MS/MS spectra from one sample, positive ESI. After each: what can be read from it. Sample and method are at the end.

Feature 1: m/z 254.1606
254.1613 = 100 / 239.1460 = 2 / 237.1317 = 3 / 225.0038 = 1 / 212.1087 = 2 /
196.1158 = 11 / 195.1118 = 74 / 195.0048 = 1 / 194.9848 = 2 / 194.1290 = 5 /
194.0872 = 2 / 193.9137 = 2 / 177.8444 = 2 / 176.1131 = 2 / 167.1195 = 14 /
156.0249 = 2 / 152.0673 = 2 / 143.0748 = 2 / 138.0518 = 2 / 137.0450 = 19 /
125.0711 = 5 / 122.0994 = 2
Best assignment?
Tentatively Verpacamide A, NC(N)=NCCCC1NC(=O)C2CCCN2C1=O or a related isomer (C11H19N5O2, [M+H]+). Class: Carboxylic acids and derivatives. This scan alone may not settle the call. (p = 0.64). tR 0.8 min.
Possible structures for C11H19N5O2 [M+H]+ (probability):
- Verpacamide A, NC(N)=NCCCC1NC(=O)C2CCCN2C1=O (64%)
- not listed (36%)

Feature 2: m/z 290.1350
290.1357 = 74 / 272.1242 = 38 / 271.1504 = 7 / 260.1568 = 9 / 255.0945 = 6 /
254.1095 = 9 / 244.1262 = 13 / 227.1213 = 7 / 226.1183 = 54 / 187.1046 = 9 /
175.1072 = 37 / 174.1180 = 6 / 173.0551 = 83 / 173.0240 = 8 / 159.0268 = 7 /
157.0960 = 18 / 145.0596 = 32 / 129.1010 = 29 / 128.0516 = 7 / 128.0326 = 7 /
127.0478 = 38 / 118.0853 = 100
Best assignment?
Losses from the precursor: H2O to 272.1242, CH2O2 + H2O to 226.1183. By mass alone: 145.0596 C5H9N2O3+, 118.0853 C5H12NO2+. tR 0.8 min.

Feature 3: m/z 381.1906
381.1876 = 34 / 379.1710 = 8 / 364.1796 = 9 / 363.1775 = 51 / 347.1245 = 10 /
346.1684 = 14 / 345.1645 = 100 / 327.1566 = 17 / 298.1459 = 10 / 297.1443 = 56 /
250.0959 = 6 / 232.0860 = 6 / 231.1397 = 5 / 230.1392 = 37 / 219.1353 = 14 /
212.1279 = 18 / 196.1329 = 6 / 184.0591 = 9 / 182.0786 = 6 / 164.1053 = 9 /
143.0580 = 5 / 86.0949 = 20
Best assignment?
Losses from the precursor: H2O to 363.1775, 3 H2O to 327.1566. tR 0.8 min.

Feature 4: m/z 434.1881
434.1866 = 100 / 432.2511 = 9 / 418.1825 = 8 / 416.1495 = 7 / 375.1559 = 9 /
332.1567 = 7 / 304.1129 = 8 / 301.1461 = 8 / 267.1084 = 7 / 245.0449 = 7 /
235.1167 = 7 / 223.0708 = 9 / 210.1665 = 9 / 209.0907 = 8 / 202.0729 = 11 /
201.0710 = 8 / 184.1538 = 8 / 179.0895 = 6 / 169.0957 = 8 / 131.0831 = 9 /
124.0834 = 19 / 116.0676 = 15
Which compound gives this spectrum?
No annotation. tR 0.8 min.

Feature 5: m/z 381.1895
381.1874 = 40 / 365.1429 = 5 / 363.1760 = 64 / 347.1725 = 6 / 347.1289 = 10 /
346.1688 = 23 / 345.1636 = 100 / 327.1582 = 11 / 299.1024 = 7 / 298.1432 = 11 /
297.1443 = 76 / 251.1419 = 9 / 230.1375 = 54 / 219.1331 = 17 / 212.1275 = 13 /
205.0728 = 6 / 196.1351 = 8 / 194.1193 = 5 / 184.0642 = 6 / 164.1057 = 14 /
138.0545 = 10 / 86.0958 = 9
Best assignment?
Ion formula probably C20H29O7+. This scan alone may not settle the call. tR 0.8 min.

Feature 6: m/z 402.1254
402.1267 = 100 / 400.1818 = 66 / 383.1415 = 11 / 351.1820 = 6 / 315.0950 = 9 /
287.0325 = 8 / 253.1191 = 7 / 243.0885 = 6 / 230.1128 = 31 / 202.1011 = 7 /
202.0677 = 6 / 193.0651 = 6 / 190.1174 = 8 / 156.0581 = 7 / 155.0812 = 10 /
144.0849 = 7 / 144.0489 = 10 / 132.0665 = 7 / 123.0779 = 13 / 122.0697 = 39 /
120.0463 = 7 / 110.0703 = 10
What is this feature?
By mass alone: 122.0697 C6H8N3+, 110.0703 C5H8N3+. Commonly read as 110.0703 (histidine immonium), though other structures fit. tR 0.8 min.

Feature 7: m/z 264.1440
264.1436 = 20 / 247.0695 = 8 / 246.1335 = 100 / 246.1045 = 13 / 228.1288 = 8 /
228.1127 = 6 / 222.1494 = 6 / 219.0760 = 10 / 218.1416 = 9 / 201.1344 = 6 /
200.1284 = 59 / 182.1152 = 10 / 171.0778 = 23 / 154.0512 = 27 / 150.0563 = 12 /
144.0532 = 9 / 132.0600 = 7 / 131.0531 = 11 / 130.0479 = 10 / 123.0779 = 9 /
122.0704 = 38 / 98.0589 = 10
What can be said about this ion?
Composition C11H22NO6+; not identified further. This scan alone may not settle the call. tR 0.8 min.

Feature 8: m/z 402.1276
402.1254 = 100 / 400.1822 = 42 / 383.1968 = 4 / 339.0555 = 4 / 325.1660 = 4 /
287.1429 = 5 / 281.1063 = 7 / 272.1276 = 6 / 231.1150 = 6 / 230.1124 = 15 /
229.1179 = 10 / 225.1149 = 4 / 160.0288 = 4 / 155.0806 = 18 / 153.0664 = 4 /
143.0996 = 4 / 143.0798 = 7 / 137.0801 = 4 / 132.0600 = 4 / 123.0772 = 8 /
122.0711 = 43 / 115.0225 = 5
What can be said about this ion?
No confident match or formula. tR 0.8 min.

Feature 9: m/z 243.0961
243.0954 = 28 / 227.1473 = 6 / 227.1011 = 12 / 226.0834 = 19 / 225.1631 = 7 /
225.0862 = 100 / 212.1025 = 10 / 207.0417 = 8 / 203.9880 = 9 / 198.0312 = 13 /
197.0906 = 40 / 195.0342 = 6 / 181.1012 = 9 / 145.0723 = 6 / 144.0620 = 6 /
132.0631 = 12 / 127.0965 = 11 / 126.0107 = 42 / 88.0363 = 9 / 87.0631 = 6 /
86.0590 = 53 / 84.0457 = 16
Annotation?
Likely formula C10H14N2O5 ([M+H]+, ion C10H15N2O5+). Class: Carboxylic acids and derivatives. This scan alone may not settle the call. (p = 0.85). tR 0.8 min.
Possible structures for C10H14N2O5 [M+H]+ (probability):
- O=C(O)CCC1NC(=O)C2CC(O)CN2C1=O (in silico) (17%)
- not listed (83%)

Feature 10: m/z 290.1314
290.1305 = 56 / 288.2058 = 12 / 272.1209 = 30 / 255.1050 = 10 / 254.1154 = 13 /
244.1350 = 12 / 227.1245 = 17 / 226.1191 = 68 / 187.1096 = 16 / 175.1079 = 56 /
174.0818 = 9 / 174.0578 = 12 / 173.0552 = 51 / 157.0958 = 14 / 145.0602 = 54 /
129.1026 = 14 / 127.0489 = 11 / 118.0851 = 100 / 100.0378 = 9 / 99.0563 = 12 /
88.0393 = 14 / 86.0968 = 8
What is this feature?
Losses from the precursor: H2O to 272.1209. By mass alone: 127.0489 C5H7N2O2+, 118.0851 C5H12NO2+, 88.0393 C3H6NO2+, 86.0968 C5H12N+. tR 0.8 min.

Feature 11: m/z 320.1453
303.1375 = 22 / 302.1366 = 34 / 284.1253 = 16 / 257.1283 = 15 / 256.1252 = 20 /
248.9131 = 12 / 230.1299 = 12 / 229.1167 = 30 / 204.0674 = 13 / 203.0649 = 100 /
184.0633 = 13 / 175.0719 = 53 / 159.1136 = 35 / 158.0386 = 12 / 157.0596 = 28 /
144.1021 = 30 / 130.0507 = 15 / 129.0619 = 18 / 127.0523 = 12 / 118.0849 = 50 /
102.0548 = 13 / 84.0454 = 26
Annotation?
Likely formula C12H21N3O7 ([M+H]+, ion C12H22N3O7+). tR 0.9 min.

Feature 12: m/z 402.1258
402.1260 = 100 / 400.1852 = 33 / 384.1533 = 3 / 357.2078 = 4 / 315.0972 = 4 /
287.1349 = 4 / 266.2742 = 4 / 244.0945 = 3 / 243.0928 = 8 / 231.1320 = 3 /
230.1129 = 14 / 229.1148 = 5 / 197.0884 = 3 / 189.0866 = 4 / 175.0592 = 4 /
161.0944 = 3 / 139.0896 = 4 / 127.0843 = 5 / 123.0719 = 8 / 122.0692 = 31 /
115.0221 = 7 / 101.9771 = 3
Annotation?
Unassigned. tR 0.9 min.

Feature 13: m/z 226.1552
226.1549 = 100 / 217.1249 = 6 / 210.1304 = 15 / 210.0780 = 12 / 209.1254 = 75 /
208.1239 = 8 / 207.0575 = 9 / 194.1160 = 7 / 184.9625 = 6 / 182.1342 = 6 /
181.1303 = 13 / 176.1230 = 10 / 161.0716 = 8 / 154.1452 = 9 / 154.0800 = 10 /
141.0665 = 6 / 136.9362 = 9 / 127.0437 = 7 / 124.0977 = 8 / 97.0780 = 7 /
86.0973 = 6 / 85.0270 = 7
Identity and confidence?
Composition C11H20N3O2+; not identified further. This scan alone may not settle the call. tR 0.9 min.

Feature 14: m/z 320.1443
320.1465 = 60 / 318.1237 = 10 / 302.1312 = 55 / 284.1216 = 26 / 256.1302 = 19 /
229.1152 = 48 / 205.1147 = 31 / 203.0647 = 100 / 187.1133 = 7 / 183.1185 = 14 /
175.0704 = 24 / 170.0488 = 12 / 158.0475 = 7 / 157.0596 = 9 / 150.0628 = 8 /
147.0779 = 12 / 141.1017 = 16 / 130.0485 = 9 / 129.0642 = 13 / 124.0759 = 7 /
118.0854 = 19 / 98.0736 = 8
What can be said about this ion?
Losses from the precursor: 2 H2O to 284.1216. By mass alone: 157.0596 C6H9N2O3+, 141.1017 C7H13N2O+, 130.0485 C5H8NO3+, 124.0759 C7H10NO+, 118.0854 C5H12NO2+. tR 0.9 min.

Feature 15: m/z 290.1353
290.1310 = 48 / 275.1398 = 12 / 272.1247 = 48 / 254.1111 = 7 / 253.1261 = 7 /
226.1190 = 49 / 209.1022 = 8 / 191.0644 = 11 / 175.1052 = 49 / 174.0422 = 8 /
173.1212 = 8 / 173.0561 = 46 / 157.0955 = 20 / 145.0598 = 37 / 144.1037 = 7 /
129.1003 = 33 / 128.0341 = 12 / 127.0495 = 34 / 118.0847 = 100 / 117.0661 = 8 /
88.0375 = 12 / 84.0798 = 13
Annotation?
Likely formula C11H19N3O6 ([M+H]+, ion C11H20N3O6+). tR 0.9 min.

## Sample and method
Species: Homo sapiens
Instrument: maXis impact HD
Run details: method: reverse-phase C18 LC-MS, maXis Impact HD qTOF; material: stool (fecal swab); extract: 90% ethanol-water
Study: American Gut Phase 1 - Metabolomics
